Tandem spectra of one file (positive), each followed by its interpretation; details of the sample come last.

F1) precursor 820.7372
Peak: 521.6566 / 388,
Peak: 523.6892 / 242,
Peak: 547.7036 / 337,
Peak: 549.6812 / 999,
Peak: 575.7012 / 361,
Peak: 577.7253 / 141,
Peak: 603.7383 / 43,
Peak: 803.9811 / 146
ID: Ion formula C51H98NO6+; adduct and structure open. A better scan would help confirm this. Observed at 70.0 min.

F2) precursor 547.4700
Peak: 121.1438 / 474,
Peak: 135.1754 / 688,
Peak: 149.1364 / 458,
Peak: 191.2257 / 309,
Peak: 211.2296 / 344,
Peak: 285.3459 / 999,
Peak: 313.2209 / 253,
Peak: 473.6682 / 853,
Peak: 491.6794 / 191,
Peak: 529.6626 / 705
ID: Ion formula C35H63O4+; adduct and structure open. A better scan would help confirm this. Observed at 70.0 min.

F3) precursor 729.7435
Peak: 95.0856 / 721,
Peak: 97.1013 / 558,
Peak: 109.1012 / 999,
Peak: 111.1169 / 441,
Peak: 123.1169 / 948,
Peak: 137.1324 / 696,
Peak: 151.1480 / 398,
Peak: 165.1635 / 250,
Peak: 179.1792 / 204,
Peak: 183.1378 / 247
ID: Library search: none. Ranked ion formulas (unconfirmed): C50H97O2+ (score 0.82, explains 100%). If right, neutral C50H96O2, [M+H]+. If C50H97O2+: peaks explained: 183.1378 C11H19O2+, 179.1792 C13H23+, 165.1635 C12H21+, 151.1480 C11H19+, 137.1324 C10H17+, 123.1169 C9H15+, 111.1169 C8H15+, 109.1012 C8H13+, 97.1013 C7H13+, 95.0856 C7H11+. Observed at 70.1 min.

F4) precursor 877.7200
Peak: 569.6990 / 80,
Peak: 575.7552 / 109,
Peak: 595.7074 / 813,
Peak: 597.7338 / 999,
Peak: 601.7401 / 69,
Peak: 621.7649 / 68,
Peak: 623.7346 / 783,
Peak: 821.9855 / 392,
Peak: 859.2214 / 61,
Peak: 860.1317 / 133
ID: Ion formula C55H98NaO6+; adduct and structure open. A better scan would help confirm this. Observed at 70.2 min.

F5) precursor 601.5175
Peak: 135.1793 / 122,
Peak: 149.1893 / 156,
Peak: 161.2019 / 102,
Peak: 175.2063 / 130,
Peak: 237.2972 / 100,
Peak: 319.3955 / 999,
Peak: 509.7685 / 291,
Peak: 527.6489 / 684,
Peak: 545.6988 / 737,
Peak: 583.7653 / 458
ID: Reads as inorganic or metal-containing ion. Confidence 0.65. Observed at 70.2 min.

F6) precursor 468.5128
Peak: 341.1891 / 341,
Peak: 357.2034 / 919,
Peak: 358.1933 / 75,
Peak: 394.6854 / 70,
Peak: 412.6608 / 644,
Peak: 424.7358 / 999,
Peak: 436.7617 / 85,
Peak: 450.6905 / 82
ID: Ion formula C31H66NO+; adduct and structure open. A better scan would help confirm this. Observed at 70.2 min.

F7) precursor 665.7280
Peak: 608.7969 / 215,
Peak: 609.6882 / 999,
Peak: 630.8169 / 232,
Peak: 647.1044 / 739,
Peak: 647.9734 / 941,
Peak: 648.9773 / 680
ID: Reads as inorganic or metal-containing ion. Confidence 0.65. Observed at 70.2 min.

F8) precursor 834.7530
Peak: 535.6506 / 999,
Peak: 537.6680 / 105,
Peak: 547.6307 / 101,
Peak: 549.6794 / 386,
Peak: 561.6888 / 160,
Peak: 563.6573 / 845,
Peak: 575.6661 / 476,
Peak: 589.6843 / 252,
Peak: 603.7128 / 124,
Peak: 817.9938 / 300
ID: Best ion formula, uncertain: C52H100NO6+. Observed at 70.3 min.

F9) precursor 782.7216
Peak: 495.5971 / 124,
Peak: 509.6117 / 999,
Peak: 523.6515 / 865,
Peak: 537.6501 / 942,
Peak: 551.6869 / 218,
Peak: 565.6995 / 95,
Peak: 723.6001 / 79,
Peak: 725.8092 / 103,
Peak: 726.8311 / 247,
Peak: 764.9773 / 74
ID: Best ion formula, uncertain: C48H96NO6+. Observed at 70.3 min.

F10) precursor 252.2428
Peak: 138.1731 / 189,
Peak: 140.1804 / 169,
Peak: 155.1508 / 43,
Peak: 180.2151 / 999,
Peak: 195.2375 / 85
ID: Ion formula C15H30N3+; adduct and structure open. A better scan would help confirm this. Some main peaks are unassigned, so the spectrum may be mixed. Observed at 70.3 min.

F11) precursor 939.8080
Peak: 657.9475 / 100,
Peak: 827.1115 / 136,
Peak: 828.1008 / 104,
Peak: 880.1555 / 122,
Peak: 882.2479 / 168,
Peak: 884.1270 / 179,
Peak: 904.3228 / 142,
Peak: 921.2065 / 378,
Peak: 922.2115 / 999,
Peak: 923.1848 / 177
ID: Best ion formula, uncertain: C59H107N2O6+. Another ion of the same compound would help confirm this. Observed at 70.3 min.

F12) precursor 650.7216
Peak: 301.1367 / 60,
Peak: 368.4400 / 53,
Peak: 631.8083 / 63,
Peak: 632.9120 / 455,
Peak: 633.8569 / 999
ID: Reads as inorganic or metal-containing ion. Confidence 0.65. Observed at 70.4 min.

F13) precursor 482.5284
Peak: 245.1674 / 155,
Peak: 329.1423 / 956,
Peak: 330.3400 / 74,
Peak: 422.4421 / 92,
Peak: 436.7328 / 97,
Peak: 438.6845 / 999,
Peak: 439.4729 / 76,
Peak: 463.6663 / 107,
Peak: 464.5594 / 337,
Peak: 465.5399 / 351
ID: Ion formula C32H68NO+; adduct and structure open. A better scan would help confirm this. Observed at 70.4 min.

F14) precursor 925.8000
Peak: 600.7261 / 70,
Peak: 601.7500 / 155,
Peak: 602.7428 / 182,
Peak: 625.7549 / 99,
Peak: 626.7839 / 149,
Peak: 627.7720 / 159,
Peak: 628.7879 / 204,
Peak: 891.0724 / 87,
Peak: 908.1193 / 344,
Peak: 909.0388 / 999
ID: Best ion formula, uncertain: C59H106NO6+. The selected precursor is its M+1 isotope peak. Observed at 70.5 min.

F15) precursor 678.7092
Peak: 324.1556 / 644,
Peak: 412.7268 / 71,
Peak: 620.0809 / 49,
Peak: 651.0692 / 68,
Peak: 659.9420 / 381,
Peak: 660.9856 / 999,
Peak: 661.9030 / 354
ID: Reads as inorganic or metal-containing ion. Confidence 0.65. Observed at 70.5 min.

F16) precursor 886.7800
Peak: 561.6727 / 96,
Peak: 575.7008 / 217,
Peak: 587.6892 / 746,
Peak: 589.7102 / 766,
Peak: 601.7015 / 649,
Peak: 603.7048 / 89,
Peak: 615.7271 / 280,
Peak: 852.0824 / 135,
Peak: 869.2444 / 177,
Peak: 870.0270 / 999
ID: Ion formula C56H104NO6+; adduct and structure open. A better scan would help confirm this. Observed at 70.5 min.

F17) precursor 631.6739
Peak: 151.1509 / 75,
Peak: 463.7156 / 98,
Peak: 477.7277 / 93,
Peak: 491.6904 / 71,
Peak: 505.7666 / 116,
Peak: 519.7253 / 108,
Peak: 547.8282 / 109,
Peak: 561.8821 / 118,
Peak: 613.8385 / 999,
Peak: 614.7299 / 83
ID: Ion formula C44H87O+; adduct and structure open. Another ion of the same compound would help confirm this. Observed at 70.5 min.

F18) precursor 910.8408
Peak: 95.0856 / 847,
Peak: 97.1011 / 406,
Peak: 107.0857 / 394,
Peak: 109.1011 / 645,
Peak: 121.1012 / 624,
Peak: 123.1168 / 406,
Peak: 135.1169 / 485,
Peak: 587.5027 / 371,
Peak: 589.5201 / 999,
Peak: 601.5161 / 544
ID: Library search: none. Formula: undetermined. By mass alone: 135.1169 C10H15+, 123.1168 C9H15+, 121.1012 C9H13+, 109.1011 C8H13+, 107.0857 C8H11+, 97.1011 C7H13+, 95.0856 C7H11+. Observed at 70.6 min.

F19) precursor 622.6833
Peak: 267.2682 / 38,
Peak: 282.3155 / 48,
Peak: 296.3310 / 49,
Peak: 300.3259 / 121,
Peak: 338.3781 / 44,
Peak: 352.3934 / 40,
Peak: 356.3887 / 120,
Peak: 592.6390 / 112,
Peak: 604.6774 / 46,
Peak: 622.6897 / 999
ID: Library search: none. Ranked ion formulas (unconfirmed): C42H88NO+ (score 0.56, explains 92%). If C42H88NO+: peaks explained: 604.6774 C42H86N+, 592.6390 C40H82NO+, 356.3887 C23H50NO+, 352.3934 C24H50N+, 338.3781 C23H48N+, 300.3259 C19H42NO+, 296.3310 C20H42N+, 282.3155 C19H40N+, 267.2682 C18H35O+. Observed at 70.6 min.

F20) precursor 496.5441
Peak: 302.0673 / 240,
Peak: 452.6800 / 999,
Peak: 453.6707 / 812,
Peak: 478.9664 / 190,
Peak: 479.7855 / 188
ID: Ion formula C33H70NO+; adduct and structure open. A better scan would help confirm this. Observed at 70.6 min.

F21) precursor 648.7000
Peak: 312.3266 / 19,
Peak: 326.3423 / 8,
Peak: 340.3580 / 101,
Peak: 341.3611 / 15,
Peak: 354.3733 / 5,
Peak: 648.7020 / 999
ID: [M+H]+ of C44H89NO; a weak lead is N-docosyldocosanamide, CCCCCCCCCCCCCCCCCCCCCCNC(=O)CCCCCCCCCCCCCCCCCCCCC or something close to it. Confidence 0.51. Observed at 70.6 min.
Fragment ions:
- 312.3266 = C20H42NO+
- 326.3423 = C21H44NO+
- 340.3580 = C22H46NO+
- 354.3733 = C23H48NO+
- 648.7020 = precursor
Structure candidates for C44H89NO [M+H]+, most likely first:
- N-docosyldocosanamide, CCCCCCCCCCCCCCCCCCCCCCNC(=O)CCCCCCCCCCCCCCCCCCCCC (51%)
- other (49%)

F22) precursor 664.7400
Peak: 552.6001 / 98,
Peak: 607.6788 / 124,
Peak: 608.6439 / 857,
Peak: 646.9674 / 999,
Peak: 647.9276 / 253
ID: Reads as inorganic or metal-containing ion. Confidence 0.65. Observed at 70.6 min.

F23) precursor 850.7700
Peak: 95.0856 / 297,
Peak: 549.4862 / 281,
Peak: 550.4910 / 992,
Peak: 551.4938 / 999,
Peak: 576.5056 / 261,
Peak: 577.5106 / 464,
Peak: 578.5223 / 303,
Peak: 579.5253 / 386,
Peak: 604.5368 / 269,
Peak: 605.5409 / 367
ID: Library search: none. Formula: undetermined. By mass alone: 95.0856 C7H11+. Observed at 70.6 min.

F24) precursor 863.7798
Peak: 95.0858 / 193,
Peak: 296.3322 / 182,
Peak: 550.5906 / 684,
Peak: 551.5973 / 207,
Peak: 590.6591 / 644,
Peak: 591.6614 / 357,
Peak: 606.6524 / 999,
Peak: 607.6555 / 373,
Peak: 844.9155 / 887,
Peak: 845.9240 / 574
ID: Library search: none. Formula: undetermined. By mass alone: 95.0858 C7H11+. Observed at 70.7 min.

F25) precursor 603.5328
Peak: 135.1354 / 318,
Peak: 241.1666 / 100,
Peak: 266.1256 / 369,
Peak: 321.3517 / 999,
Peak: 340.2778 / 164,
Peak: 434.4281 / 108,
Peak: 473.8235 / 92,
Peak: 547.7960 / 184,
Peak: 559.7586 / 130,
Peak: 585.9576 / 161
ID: Best ion formula, uncertain: C39H71O4+. A better scan would help confirm this. Observed at 70.8 min.

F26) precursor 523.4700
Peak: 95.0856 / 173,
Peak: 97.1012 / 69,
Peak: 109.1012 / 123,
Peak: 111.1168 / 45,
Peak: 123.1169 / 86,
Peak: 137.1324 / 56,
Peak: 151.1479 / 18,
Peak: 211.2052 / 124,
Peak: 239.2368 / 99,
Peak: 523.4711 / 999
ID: Best ion formula, uncertain: C33H63O4+. Observed at 70.8 min.
Fragment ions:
- 95.0856 = C7H11+
- 97.1012 = C7H13+
- 109.1012 = C8H13+
- 111.1168 = C8H15+
- 123.1169 = C9H15+
- 137.1324 = C10H17+
- 151.1479 = C11H19+
- 211.2052 = C14H27O+
- 239.2368 = C16H31O+
- 523.4711 = precursor

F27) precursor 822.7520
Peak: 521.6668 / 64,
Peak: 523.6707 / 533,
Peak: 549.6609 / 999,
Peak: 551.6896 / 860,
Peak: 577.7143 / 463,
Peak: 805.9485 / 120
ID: Best ion formula, uncertain: C51H100NO6+. Observed at 70.8 min.

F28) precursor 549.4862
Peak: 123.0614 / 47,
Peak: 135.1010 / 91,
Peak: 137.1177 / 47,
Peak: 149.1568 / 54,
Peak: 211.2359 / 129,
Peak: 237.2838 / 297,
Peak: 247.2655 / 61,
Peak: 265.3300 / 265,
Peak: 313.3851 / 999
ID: Ion formula C35H65O4+; adduct and structure open. A better scan would help confirm this. Observed at 70.8 min.

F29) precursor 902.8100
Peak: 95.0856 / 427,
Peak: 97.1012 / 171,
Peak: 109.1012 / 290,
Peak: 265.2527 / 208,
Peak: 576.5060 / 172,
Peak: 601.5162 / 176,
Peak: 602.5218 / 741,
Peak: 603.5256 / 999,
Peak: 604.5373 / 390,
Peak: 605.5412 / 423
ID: Best ion formula, uncertain: C57H108NO6+. Likely class: Glycerolipids. A better scan would help confirm this. Confidence 0.81. Observed at 70.8 min.
Fragment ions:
- 95.0856 = C7H11+
- 97.1012 = C7H13+
- 109.1012 = C8H13+
- 265.2527 = C18H33O+
- 601.5162 = C39H69O4+
- 603.5256 = C38H69NO4+•
- 605.5412 = C38H71NO4+•

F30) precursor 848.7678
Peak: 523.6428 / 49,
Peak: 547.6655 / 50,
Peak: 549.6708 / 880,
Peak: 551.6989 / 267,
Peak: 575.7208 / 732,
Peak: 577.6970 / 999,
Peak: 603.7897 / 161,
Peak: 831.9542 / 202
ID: Best ion formula, uncertain: C53H102NO6+. Observed at 70.9 min.

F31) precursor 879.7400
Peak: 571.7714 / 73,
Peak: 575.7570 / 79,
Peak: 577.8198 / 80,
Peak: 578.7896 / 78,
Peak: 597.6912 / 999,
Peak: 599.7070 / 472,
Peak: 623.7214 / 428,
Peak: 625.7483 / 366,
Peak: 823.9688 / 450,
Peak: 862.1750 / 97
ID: Best ion formula, uncertain: C57H99O6+. A better scan would help confirm this. Observed at 70.9 min.

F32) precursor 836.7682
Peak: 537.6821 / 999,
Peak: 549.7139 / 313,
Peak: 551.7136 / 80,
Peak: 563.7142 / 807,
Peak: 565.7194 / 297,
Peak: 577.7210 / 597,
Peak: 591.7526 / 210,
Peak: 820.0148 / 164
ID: Ion formula C52H102NO6+; adduct and structure open. A better scan would help confirm this. Observed at 71.0 min.

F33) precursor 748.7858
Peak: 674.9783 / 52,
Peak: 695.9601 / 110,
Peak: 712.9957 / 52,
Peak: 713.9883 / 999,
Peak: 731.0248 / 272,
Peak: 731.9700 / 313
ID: Best ion formula, uncertain: C50H102NO2+. A better scan would help confirm this. Some main peaks are unassigned, so the spectrum may be mixed. Observed at 71.2 min.

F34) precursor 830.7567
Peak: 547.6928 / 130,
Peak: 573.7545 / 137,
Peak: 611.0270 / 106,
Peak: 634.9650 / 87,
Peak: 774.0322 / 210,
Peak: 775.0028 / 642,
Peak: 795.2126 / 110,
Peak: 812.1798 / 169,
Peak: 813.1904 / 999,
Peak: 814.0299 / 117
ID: Best ion formula, uncertain: C53H100NO5+. A better scan would help confirm this. Some main peaks are unassigned, so the spectrum may be mixed. Observed at 71.2 min.

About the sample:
Organism: Homo sapiens
MS platform: LTQ Orbitrap Velos
Time: 24 h
Treatment: icMERS-CoV infection
Method: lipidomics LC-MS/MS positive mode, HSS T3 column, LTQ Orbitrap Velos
Material: primary human airway epithelial cells
Title: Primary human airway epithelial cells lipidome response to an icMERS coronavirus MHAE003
